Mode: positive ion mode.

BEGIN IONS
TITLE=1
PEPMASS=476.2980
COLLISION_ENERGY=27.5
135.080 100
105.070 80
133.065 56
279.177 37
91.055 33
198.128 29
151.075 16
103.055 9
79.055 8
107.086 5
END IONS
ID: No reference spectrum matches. No confident formula. By mass alone: 135.080 C9H11O+, 105.070 C8H9+, 103.055 C8H7+, 91.055 C7H7+, 79.055 C6H7+.

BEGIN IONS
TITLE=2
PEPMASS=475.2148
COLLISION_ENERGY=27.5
475.215 100 C20H36NaO11+ precursor
363.090 23 C12H20NaO11+
365.105 3 C12H22NaO11+
107.078 1
END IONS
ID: Tentative composition C20H36NaO11+.
Possible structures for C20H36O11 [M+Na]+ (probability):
0.37 C=CC(CCCCC)OC1OC(COC2OC(CO)C(O)C(O)C2O)C(O)C(O)C1O
0.63 none of these

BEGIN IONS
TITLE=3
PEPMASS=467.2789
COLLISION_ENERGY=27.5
57.071 100 C4H9+
109.065 67 C7H9O+
229.159 63 C16H21O+
81.070 56 C6H9+
85.065 47 C5H9O+
383.221 36 C24H31O4+
365.211 15 C24H29O3+
147.081 13 C10H11O+
67.055 13 C5H7+
91.055 13 C7H7+
END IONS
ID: Tentative composition C29H39O5+.

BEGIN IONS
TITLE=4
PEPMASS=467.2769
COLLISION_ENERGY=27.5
313.274 100 C19H37O3+
155.010 62 C3H8O5P+
98.985 61 H4O4P+
57.071 58 C4H9+
71.086 33 C5H11+
81.071 22 C6H9+
67.055 21 C5H7+
95.086 20 C7H11+
83.086 19 C6H11+
57.034 17 C3H5O+
END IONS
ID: Tentative composition C22H44O8P+.

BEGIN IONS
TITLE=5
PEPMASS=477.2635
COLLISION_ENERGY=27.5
57.071 100 C4H9+
85.065 38 C5H9O+
477.264 33 C30H37O5+ precursor
137.060 25 C8H9O2+
393.207 20 C25H29O4+
89.060 16
375.195 15 C25H27O3+
227.071 13 C14H11O3+
377.175 12 C24H25O4+
175.075 11 C11H11O2+
END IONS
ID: Tentative composition C30H37O5+.

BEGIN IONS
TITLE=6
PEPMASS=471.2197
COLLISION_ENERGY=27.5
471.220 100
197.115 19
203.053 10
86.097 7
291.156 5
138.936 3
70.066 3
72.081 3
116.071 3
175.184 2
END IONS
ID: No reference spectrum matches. No confident formula. Neutral losses: C6H12O6 to 291.156. By mass alone: 116.071 C5H10NO2+, 86.097 C5H12N+, 70.066 C4H8N+.

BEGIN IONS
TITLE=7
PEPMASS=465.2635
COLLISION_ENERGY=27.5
465.262 100 C29H37O5+ precursor
57.071 92 C4H9+
447.251 92
237.090 57 C16H13O2+
251.105 33
363.195 28 C24H27O3+
85.065 27 C5H9O+
335.163 25
271.169 25 C18H23O2+
83.050 25 C5H7O+
END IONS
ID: Tentative composition C29H37O5+.

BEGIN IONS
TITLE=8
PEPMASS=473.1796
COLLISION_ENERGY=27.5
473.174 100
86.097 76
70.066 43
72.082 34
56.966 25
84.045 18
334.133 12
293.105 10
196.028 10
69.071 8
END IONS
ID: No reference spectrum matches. No confident formula. By mass alone: 86.097 C5H12N+, 84.045 C4H6NO+.

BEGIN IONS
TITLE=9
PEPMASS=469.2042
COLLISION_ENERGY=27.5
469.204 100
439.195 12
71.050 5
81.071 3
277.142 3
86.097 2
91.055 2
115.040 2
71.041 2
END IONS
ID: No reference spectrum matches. No confident formula. Neutral losses: CH2O to 439.195. By mass alone: 91.055 C7H7+, 86.097 C5H12N+, 81.071 C6H9+.

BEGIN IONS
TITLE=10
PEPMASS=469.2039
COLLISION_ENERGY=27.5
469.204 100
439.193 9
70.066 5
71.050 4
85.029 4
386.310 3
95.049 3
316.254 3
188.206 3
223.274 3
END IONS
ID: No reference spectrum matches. No confident formula. Neutral losses: CH2O to 439.193. By mass alone: 95.049 C6H7O+, 85.029 C4H5O2+, 71.050 C4H7O+.

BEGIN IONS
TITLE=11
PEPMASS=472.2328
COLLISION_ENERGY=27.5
245.117 100 C15H17O3+
203.070 58 C12H11O3+
185.060 49 C12H9O2+
159.081 22 C11H11O+
57.071 12 C4H9+
144.056 8
175.075 7 C11H11O2+
141.069 6 C11H9+
85.065 5 C5H9O+
456.499 4
END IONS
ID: Ion C26H34NO7+, likely [M+NH4]+ of C26H30O7; structure open.

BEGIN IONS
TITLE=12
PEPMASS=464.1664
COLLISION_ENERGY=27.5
464.166 100 C21H26N3O9+ precursor
57.071 27 C4H9+
246.087 27 C12H12N3O3+
95.061 26 C5H7N2+
110.071 22 C5H8N3+
402.166 14 C20H24N3O6+
200.082 13 C11H10N3O+
81.045 10 C4H5N2+
109.064 8
218.093 8 C11H12N3O2+
END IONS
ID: Tentative composition C21H26N3O9+.

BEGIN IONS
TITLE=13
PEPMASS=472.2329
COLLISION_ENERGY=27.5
245.117 100 C15H17O3+
185.060 61 C12H9O2+
203.070 61 C12H11O3+
159.080 21 C11H11O+
57.071 9 C4H9+
141.070 6 C11H9+
131.085 6 C10H11+
144.058 5
85.066 4 C5H9O+
91.055 4 C7H7+
END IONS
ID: Ion C26H34NO7+, likely [M+NH4]+ of C26H30O7; structure open.

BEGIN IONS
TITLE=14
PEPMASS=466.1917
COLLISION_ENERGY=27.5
137.060 100 C8H9O2+
69.034 12 C4H5O+
115.039 8 C5H7O3+
85.029 7 C4H5O2+
97.029 7 C5H5O2+
133.050 7 C5H9O4+
87.045 6 C4H7O2+
122.036 4
57.034 2
94.042 2
END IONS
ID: [M+NH4]+ of C19H28O12; a weak lead is COc1cc(CO)ccc1OC1OC(COC2OCC(O)(CO)C2O)C(O)C(O)C1O or something close to it. Likely class: Organooxygen compounds.

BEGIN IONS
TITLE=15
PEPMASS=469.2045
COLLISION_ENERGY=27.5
469.204 100 C21H34NaO10+ precursor
335.094 16 C11H20NaO10+
93.070 4 C7H9+
151.039 3 C8H7O3+
107.086 3 C8H11+
177.056 3 C10H9O3+
301.109 3
202.260 2
319.950 2
70.935 2
END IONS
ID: Tentative composition C21H34NaO10+.

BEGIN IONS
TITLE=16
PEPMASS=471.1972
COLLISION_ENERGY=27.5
291.133 100 C15H19N2O4+
138.091 40 C8H12NO+
292.116 30
85.029 19 C4H5O2+
69.034 18 C4H5O+
454.171 15 C21H28NO10+
70.066 9 C4H8N+
97.029 9 C5H5O2+
216.102 9 C13H14NO2+
228.102 9 C14H14NO2+
END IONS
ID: Tentative composition C21H31N2O10+.

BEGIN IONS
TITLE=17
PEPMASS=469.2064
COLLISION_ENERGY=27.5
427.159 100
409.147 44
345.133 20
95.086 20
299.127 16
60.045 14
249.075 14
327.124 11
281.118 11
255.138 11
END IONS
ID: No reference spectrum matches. No confident formula. Neutral losses: C3H6 to 427.159. By mass alone: 95.086 C7H11+.

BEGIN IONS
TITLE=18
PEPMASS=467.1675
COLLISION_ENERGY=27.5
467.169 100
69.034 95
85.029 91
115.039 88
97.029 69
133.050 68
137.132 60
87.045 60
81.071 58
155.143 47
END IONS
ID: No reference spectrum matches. No confident formula. By mass alone: 155.143 C10H19O+, 137.132 C10H17+, 133.050 C5H9O4+, 115.039 C5H7O3+, 97.029 C5H5O2+, 87.045 C4H7O2+, 85.029 C4H5O2+, 81.071 C6H9+.

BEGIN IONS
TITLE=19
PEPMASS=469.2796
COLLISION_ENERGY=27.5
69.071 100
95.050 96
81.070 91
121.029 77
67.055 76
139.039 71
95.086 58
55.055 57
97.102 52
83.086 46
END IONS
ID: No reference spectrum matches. No confident formula. By mass alone: 139.039 C7H7O3+, 97.102 C7H13+, 95.086 C7H11+, 95.050 C6H7O+, 83.086 C6H11+, 81.070 C6H9+.

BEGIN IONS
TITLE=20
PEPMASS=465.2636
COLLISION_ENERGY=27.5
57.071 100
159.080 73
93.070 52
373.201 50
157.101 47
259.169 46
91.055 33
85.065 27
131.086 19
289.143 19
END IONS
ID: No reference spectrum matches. No confident formula. By mass alone: 159.080 C11H11O+, 157.101 C12H13+, 131.086 C10H11+, 93.070 C7H9+, 91.055 C7H7+, 85.065 C5H9O+.

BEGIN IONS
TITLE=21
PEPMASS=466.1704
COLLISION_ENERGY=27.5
443.154 100
309.060 56 C14H13O8+
425.145 19 C20H25O10+
57.071 18 C4H9+
179.034 14 C9H7O4+
151.039 14 C8H7O3+
207.065 10 C11H11O4+
133.065 9 C9H9O+
191.070 9 C11H11O3+
123.044 9 C7H7O2+
END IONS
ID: Tentative composition C22H28NO10+.

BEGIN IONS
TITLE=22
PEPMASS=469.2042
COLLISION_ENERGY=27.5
469.204 100 C21H34NaO10+ precursor
81.070 4 C6H9+
333.080 3 C11H18NaO10+
85.029 3 C4H5O2+
69.034 2 C4H5O+
87.882 2
111.842 2
61.988 2
81.984 2
61.967 1
END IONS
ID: Tentative composition C21H34NaO10+.

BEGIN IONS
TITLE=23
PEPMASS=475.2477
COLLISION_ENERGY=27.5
57.071 100 C4H9+
267.138 70 C18H19O2+
373.181 37 C25H25O3+
85.065 31 C5H9O+
358.158 31 C24H22O3+•
351.196 23 C23H27O3+
363.194 19
224.084 19 C15H12O2+•
315.102 16 C21H15O3+
295.133 14 C19H19O3+
END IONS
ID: Tentative composition C30H35O5+.

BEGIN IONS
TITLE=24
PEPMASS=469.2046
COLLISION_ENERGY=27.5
469.204 100 C21H34NaO10+ precursor
307.152 20 C15H24NaO5+
85.029 4 C4H5O2+
137.060 2 C8H9O2+
107.007 2
250.293 2
101.041 1
105.070 1 C8H9+
END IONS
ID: Tentative composition C21H34NaO10+.
Possible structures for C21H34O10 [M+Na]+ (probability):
0.14 CC(=CCC(COC1OC(CO)C(O)C(O)C1O)C(C)C(=O)O)CC1CC(C)C(=O)O1
0.86 none of these

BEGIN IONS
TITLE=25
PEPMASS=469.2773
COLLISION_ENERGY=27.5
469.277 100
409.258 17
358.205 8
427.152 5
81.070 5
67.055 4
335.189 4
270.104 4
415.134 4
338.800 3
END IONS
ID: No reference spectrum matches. No confident formula. By mass alone: 81.070 C6H9+.

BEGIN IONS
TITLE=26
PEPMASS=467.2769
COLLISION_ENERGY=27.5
313.274 100 C19H37O3+
155.010 62 C3H8O5P+
98.985 61 H4O4P+
57.071 58 C4H9+
71.086 33 C5H11+
81.071 22 C6H9+
67.055 21 C5H7+
95.086 20 C7H11+
83.086 19 C6H11+
57.034 17 C3H5O+
END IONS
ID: Tentative composition C22H44O8P+.

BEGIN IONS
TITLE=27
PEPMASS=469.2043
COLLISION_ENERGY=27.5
469.204 100 C21H34NaO10+ precursor
335.094 10
319.081 9
139.039 8 C7H7O3+
93.070 6 C7H9+
151.039 6 C8H7O3+
137.060 2 C8H9O2+
169.050 2 C8H9O4+
337.162 2 C16H26NaO6+
163.038 2 C9H7O3+
END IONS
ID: Tentative composition C21H34NaO10+.

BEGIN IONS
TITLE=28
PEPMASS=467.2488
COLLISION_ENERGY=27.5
85.029 100 C4H5O2+
95.086 78 C7H11+
67.055 57 C5H7+
93.070 39 C7H9+
81.070 37 C6H9+
219.138 37 C14H19O2+
99.044 35 C5H7O2+
71.050 33 C4H7O+
255.159 31 C14H23O4+
117.055 29 C5H9O3+
END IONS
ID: Ion C21H39O11+, likely [M+H]+ of C21H38O11; structure open.

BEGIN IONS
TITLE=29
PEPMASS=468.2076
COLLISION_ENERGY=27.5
139.112 100 C9H15O+
85.029 82 C4H5O2+
121.101 63 C9H13+
185.117 44 C10H17O3+
127.039 37 C6H7O3+
95.086 36 C7H11+
69.034 29 C4H5O+
93.070 26 C7H9+
97.029 25 C5H5O2+
203.128 22 C10H19O4+
END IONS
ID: Ion C19H34NO12+, likely [M+NH4]+ of C19H30O12; structure open.

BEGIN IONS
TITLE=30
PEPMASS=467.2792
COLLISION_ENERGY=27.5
57.071 100 C4H9+
93.070 66 C7H9+
91.055 35 C7H7+
365.210 30
95.050 29 C6H7O+
163.112 26 C11H15O+
347.201 24 C24H27O2+
449.268 23 C29H37O4+
85.065 22 C5H9O+
121.065 18 C8H9O+
END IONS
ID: Tentative composition C29H39O5+.

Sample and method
Species named by the depositors: Ginkgo biloba
MS platform: Q Exactive
Title: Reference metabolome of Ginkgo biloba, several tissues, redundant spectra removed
